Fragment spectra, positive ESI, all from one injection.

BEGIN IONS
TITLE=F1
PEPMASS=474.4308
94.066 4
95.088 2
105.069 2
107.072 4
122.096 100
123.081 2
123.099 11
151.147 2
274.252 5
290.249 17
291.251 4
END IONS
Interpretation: By mass alone: 122.096 C8H12N+. Tentative formulas, best first: C31H56NO2+ 0.83. The first would be C31H55NO2 as [M+H]+. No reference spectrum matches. Retention time: 5.1 min.

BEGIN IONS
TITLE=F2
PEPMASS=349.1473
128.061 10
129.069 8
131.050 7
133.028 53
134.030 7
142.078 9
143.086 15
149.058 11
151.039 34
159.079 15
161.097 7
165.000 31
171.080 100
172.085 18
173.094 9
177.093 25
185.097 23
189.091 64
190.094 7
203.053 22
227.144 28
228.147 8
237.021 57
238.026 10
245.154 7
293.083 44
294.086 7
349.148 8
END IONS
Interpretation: Losses from the precursor: C4H8 to 293.083. By mass alone: 143.086 C11H11+. Formula: undetermined. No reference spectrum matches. Retention time: 5.2 min.

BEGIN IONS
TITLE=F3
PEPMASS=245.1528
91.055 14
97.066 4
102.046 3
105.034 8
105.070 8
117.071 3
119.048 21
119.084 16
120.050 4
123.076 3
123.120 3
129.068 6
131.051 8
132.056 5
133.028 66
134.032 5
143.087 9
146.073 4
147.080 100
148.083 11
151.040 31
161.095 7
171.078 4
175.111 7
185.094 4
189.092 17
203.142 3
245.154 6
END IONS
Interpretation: Ion formula probably C16H21O2+. Estimated probability 0.61. Retention time: 5.3 min.
Possible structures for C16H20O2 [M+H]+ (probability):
CC1=CCC23CC1C(=O)C=C2CC(C)(C)CC3=O: 0.10
Cc1cc(C)c2c(c1O)C(=O)C1(C)CCCCC21: 0.07
geranylbenzoquinone, CC(C)=CCCC(C)=CCC1=CC(=O)C=CC1=O: 0.03
other: 0.80

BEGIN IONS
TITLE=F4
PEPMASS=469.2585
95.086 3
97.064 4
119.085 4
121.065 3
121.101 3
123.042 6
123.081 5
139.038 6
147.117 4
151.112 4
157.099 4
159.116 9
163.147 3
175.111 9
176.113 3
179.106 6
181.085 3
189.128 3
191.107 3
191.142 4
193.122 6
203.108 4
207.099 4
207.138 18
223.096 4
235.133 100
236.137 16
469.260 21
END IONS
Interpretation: Fragments: 235.133 C14H19O3+, 207.138 C13H19O2+. Ion formula probably C28H37O6+. Estimated probability 0.68. Retention time: 5.4 min.

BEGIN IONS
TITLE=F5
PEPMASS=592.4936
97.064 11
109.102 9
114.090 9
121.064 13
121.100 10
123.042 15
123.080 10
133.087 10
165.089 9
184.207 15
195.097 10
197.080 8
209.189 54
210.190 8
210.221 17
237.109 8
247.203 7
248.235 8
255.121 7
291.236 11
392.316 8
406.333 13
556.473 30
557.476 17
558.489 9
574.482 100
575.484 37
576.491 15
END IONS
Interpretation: Losses from the precursor: H2O to 574.482, 2 H2O to 556.473. By mass alone: 109.102 C8H13+. Formula: undetermined. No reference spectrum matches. Retention time: 5.4 min.

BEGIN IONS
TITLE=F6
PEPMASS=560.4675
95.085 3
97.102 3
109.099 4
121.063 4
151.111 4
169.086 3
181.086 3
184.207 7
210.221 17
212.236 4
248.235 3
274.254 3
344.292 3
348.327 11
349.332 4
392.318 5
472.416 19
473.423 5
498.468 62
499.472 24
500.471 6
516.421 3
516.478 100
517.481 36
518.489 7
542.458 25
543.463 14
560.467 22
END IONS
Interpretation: Losses from the precursor: H2O to 542.458, CO2 to 516.478. Formula: undetermined. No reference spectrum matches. Retention time: 5.5 min.

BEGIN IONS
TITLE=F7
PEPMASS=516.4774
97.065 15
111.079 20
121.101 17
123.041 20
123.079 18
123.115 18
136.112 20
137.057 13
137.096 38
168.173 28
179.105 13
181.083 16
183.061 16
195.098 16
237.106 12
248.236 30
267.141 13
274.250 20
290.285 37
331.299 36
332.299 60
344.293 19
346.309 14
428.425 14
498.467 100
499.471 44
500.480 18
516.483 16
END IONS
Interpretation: Losses from the precursor: H2O to 498.467. Ion formula probably C34H62NO2+. Estimated probability 0.79. Retention time: 5.6 min.

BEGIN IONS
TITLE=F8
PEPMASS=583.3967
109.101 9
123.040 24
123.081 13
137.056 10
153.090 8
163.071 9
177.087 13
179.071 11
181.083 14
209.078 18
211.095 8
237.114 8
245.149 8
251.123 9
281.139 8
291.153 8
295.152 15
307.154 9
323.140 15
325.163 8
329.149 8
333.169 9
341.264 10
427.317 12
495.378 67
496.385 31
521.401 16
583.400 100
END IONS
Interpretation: By mass alone: 109.101 C8H13+. Formula: undetermined. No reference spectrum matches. Retention time: 5.6 min.

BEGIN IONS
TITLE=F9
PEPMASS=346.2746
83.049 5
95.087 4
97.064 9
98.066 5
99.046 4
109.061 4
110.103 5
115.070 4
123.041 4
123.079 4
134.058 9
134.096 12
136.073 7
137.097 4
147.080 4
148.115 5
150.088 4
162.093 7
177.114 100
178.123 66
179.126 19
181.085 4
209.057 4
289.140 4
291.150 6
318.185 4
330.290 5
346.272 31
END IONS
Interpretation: Likely formula C22H35NO2 ([M+H]+, ion C22H36NO2+). Estimated probability 0.75. Retention time: 5.8 min.

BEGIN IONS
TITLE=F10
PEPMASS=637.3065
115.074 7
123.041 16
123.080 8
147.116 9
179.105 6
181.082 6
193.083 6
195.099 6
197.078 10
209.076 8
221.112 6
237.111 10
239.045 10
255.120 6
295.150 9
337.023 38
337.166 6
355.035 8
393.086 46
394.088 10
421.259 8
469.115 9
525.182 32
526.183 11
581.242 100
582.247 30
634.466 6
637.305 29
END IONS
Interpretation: Losses from the precursor: C4H8 to 581.242. By mass alone: 147.116 C11H15+. Formula: undetermined. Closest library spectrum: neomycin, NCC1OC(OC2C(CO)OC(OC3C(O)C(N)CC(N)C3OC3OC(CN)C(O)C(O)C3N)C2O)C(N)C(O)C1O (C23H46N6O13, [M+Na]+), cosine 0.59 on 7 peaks; too weak to name it. Retention time: 6.1 min.

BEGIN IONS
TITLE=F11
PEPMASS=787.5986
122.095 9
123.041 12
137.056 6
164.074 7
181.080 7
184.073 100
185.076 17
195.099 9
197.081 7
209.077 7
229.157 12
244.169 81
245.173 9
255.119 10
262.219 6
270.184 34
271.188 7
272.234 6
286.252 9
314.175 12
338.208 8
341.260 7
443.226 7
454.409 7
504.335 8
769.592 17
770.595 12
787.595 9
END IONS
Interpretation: Fragment formulas: 314.175 C19H24NO3+, 244.169 C16H22NO+, 184.073 C5H15NO4P+. Ion formula probably C43H84N2O8P+. Retention time: 6.1 min.

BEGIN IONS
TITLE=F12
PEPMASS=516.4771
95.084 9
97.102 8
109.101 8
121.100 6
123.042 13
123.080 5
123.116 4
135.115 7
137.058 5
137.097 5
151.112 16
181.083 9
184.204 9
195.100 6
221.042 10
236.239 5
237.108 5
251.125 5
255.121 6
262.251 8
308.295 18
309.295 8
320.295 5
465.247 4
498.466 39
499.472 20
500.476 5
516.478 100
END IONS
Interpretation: Losses from the precursor: H2O to 498.466. Ion formula probably C34H62NO2+. Estimated probability 0.84. Retention time: 6.3 min.

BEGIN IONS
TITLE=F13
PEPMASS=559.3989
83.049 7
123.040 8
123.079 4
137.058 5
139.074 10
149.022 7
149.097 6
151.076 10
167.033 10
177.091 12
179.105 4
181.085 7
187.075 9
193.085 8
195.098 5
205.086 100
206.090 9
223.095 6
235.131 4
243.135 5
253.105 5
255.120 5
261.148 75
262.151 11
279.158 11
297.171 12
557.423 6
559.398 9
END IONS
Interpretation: Ion formula probably C34H55O6+. Estimated probability 0.58. Retention time: 6.4 min.
Possible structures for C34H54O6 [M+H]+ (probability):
ergosterol glucoside, CC(C)C(C)C=CC(C)C1CCC2C3=CC=C4CC(OC5OC(CO)C(O)C(O)C5O)CCC4(C)C3CCC21C: 0.14
other: 0.86

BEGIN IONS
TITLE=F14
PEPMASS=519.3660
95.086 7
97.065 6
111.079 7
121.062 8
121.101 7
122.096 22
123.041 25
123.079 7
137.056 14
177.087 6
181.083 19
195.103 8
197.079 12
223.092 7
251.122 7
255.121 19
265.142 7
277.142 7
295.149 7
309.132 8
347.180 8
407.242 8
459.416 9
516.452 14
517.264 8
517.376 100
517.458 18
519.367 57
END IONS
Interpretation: By mass alone: 122.096 C8H12N+, 121.101 C9H13+, 95.086 C7H11+. Formula: undetermined. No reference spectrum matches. Retention time: 7.2 min.

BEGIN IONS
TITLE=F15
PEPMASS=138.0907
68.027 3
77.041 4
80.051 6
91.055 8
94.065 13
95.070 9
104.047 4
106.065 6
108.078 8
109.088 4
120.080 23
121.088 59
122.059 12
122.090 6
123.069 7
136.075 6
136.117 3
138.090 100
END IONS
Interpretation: Losses from the precursor: H2O to 120.080. Likely formula C8H11NO ([M+H]+, ion C8H12NO+). Estimated probability 0.89. Retention time: 7.4 min.

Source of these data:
Organism or sample type: Westerdykella centenaria
Instrument: impact HD
Preparation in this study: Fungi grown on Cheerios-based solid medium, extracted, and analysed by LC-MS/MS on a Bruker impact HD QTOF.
Sample: material: fungal culture extract; medium: Cheerios-based medium
Data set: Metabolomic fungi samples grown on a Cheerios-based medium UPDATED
Tags: Metabolomic, fungi, Microbes, Cheerios
